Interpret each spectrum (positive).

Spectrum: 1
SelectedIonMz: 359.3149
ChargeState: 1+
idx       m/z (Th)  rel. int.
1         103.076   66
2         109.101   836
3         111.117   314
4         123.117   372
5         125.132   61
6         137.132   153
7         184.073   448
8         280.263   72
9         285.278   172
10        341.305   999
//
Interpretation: Low-mass fragments fit 137.132 C10H17+, 125.132 C9H17+, 123.117 C9H15+, 111.117 C8H15+, 109.101 C8H13+, 103.076 C5H11O2+. Formula: undetermined. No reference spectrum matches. Retention 7.1 min.

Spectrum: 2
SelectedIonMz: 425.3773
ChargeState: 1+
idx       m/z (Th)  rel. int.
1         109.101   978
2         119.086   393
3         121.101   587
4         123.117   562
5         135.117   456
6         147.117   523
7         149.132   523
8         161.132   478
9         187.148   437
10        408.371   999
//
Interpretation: Low-mass fragments fit 161.132 C12H17+, 149.132 C11H17+, 147.117 C11H15+, 135.117 C10H15+, 123.117 C9H15+, 121.101 C9H13+, 119.086 C9H11+, 109.101 C8H13+. Formula: undetermined. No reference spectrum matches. Retention 7.1 min.

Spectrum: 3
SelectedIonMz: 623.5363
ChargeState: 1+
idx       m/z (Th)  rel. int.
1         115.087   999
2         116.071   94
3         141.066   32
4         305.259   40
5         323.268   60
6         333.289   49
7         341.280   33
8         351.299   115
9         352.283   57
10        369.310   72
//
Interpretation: Low-mass fragments fit 116.071 C5H10NO2+, 115.087 C5H11N2O+. Formula: undetermined. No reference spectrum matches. Retention 7.1 min.

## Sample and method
The study covers: Homo sapiens, Felis catus
Mass spectrometer: qExactive
Preparation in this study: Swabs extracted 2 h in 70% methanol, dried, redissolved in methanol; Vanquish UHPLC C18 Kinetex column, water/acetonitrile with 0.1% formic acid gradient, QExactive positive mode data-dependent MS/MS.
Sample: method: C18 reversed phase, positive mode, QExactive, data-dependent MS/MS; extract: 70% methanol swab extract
Dataset: Fermentation Festival Samples GNPS
Keywords: Fermentation
Repository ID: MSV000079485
